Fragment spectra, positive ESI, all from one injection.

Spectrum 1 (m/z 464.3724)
- dominant (>50%): 223.169 [C14H23O2+]; 447.346 [C28H47O4+ loss of NH3]; 464.376 [C28H50NO4+ (precursor)]
- major (15-50%): 163.149; 205.158 [C14H21O+]; 401.342 [C27H45O2+ loss of CH5NO2]; 411.326 [C28H43O2+ loss of 2 H2O + NH3]; 429.340
- minor (4-15%): 135.081 [C9H11O+]; 149.096 [C10H13O+]; 153.092; 167.106 [C10H15O2+]; 187.149 [C14H19+]; 249.185 [C16H25O2+]; 377.273; 383.336; 387.331; 393.325; 447.179
- trace (<4%): 107.087; 121.102; 319.265; 375.304
-> C28H50NO4+; most likely C28H46O4 as [M+NH4]+. No structure assigned. Confidence 0.77. RT = 94 s

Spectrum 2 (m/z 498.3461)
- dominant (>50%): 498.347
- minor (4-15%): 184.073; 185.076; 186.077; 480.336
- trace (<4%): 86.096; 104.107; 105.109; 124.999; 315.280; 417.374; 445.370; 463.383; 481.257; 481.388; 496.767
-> Tentative composition C24H51NO7P+. The selected precursor is its M+2 isotope peak. Confidence 0.84. RT = 95 s

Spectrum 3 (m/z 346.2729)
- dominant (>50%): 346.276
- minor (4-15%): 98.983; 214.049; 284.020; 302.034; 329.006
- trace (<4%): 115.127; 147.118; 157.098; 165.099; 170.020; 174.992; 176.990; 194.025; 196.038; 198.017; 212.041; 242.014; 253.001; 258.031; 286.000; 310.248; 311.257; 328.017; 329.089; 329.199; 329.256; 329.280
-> Low-mass fragments fit 147.118 C11H15+. RT = 97 s

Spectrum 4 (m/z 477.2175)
- dominant (>50%): 435.170 [C19H33O7P2+ loss of C3H6]; 477.219 [C22H39O7P2+ (precursor)]
- major (15-50%): 183.041; 229.002 [C5H11O6P2+]
- minor (4-15%): 117.009; 147.020 [C5H8O3P+]; 165.031 [C5H10O4P+]; 379.109 [C15H25O7P2+ loss of C7H14]
- trace (<4%): 417.166
-> Tentative composition C22H39O7P2+. Confidence 0.74. RT = 102 s

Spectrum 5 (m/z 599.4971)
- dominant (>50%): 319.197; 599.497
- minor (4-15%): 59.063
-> Tentative composition C34H67N2O6+. Another ion of the same compound would help confirm this. RT = 111 s

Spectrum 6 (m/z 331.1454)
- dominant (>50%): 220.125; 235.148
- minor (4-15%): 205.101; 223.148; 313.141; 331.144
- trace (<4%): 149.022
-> Candidate ion formulas, none certain: C18H20FN2O3+ (66% of fragment height). RT = 112 s

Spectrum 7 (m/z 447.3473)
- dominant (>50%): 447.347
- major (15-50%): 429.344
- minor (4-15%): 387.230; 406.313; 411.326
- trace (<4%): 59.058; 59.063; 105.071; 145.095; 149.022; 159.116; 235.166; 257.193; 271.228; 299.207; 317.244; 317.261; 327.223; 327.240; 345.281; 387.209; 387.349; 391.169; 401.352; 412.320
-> Tentative composition C28H47O4+. RT = 112 s

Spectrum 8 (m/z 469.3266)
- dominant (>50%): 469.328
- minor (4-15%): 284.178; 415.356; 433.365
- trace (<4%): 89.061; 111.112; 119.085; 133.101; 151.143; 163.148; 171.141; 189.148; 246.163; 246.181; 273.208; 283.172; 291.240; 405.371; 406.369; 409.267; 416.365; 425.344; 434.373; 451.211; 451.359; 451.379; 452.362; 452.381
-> Tentative composition C28H46NaO4+. Another ion of the same compound would help confirm this. RT = 113 s

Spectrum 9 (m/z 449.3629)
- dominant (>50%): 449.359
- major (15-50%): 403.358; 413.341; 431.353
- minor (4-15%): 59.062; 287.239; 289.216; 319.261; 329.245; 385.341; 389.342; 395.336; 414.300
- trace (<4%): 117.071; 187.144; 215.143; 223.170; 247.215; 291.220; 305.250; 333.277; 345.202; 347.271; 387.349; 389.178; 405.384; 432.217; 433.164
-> Precursor loses H2O to 431.353, 2 H2O to 413.341, CH2O2 to 403.358, C2H4O2 to 389.342. Candidate ion formulas, none certain: C28H49O4+ (47% of fragment height). If C28H49O4+: main product ions: 431.353 C28H47O3+, 413.341 C28H45O2+, 403.358 C27H47O2+, 389.342 C26H45O2+, 333.277 C22H37O2+, 289.216 C19H29O2+, 287.239 C20H31O+, 223.170 C14H23O2+, 215.143 C15H19O+. RT = 117 s

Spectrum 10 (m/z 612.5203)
- dominant (>50%): 577.485 [C36H65O5+ loss of H2O + NH3]
- major (15-50%): 559.474 [C36H63O4+ loss of 2 H2O + NH3]; 595.494 [C36H67O6+ loss of NH3]
- minor (4-15%): 511.366
- trace (<4%): 405.374; 435.345; 541.461
-> C36H70NO6+; most likely C36H66O6 as [M+NH4]+. No structure assigned. Confidence 0.84. RT = 118 s

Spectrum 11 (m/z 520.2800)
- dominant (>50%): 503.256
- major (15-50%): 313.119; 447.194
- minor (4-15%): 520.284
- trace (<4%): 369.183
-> Candidate ion formulas, none certain: C30H38N3O5+ (85% of fragment height). RT = 121 s

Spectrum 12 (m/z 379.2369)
- dominant (>50%): 232.077; 250.087 [C16H12NO2+]; 319.193 [C22H25NO+•]
- major (15-50%): 362.214 [C24H28NO2+ loss of NH3]; 379.241 [C24H31N2O2+ (precursor)]
- minor (4-15%): 100.116; 101.110; 105.037; 177.065 [C9H9N2O2+]; 203.074; 204.080 [C15H10N+]; 214.955; 318.195; 320.208
- trace (<4%): 337.229
-> Likely Octocrylene, CCCCC(CC)COC(=O)C(C#N)=C(c1ccccc1)c1ccccc1 (C24H27NO2, [M+NH4]+). Class: Benzene and substituted derivatives. Confidence 0.88. RT = 122 s.
Chance of each structure for C24H27NO2 [M+NH4]+: Octocrylene, CCCCC(CC)COC(=O)C(C#N)=C(c1ccccc1)c1ccccc1 0.88; something else 0.12

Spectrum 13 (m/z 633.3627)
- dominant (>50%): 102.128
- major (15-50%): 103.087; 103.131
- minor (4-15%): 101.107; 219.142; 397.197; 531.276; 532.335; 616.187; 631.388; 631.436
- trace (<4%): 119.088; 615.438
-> Low-mass fragments fit 103.087 C4H11N2O+, 102.128 C6H16N+, 101.107 C5H13N2+. RT = 123 s

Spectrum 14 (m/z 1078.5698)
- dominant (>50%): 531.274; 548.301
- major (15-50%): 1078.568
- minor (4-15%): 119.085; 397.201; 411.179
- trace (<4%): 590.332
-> Tentative composition C66H80NO12+. Another ion of the same compound would help confirm this. Some main peaks are unassigned, so the spectrum may be mixed. RT = 124 s

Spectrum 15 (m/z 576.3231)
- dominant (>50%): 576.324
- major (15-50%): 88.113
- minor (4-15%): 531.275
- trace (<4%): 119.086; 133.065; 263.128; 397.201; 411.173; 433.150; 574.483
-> Low-mass fragments fit 119.086 C9H11+, 88.113 C5H14N+. RT = 126 s

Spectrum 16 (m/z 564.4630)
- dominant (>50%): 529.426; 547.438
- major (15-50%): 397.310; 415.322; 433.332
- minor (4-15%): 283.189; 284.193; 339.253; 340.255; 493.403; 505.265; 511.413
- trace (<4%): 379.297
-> Precursor loses NH3 to 547.438, H2O + NH3 to 529.426. RT = 134 s

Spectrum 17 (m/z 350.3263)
- dominant (>50%): 151.097 [C6H15O4+]; 333.298 [C19H41O4+ loss of NH3]
- major (15-50%): 89.061; 350.328 [C19H44NO4+ (precursor)]
- minor (4-15%): 133.086
-> Tentatively 2-[2-(2-tridecoxyethoxy)ethoxy]ethanol, CCCCCCCCCCCCCOCCOCCOCCO or a related isomer (C19H40O4, [M+NH4]+). Confidence 0.51. RT = 138 s.
Chance of each structure for C19H40O4 [M+NH4]+: 2-[2-(2-tridecoxyethoxy)ethoxy]ethanol, CCCCCCCCCCCCCOCCOCCOCCO 0.51; something else 0.49

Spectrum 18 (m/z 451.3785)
- dominant (>50%): 415.358 [C28H47O2+ loss of 2 H2O]; 433.363
- major (15-50%): 391.299; 391.358 [C26H47O2+ loss of C2H4O2]; 405.374 [C27H49O2+ loss of CH2O2]; 433.307; 434.167
- minor (4-15%): 59.061; 109.099; 173.080 [C8H13O4+]; 295.196; 355.292; 369.355; 377.233; 387.297; 391.201; 392.281; 397.349 [C28H45O+ loss of 3 H2O]; 405.397; 407.247; 433.135; 433.411; 434.120; 434.152
- trace (<4%): 123.082; 123.121; 163.147; 303.231
-> C28H51O4+; most likely C28H50O4 as [M+H]+. No structure assigned. Confidence 0.75. RT = 138 s.
Chance of each structure for C28H50O4 [M+H]+: CC(C)C(C)CCC(C)C1CCC2C3C(O)C(O)C4(O)CC(O)CCC4(C)C3CCC12C 0.13; CC(C)(CO)CCCC1CCCC(CCC2CCCC(CCCC(C)(C)CO)C2=O)C1=O 0.04; something else 0.83

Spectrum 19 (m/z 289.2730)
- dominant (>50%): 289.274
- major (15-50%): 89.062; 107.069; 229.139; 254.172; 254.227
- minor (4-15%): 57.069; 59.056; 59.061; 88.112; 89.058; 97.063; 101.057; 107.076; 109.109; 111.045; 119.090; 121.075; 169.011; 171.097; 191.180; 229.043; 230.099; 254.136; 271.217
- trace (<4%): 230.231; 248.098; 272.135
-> Tentative composition C17H37O3+. This scan alone may not settle the call. RT = 140 s

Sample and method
Organism or sample type: Homo sapiens
Clinical group: Diabetic
Material: plasma
Neuropathy: no neuropathy
Method: reversed-phase LC-MS QTOF positive mode
Project: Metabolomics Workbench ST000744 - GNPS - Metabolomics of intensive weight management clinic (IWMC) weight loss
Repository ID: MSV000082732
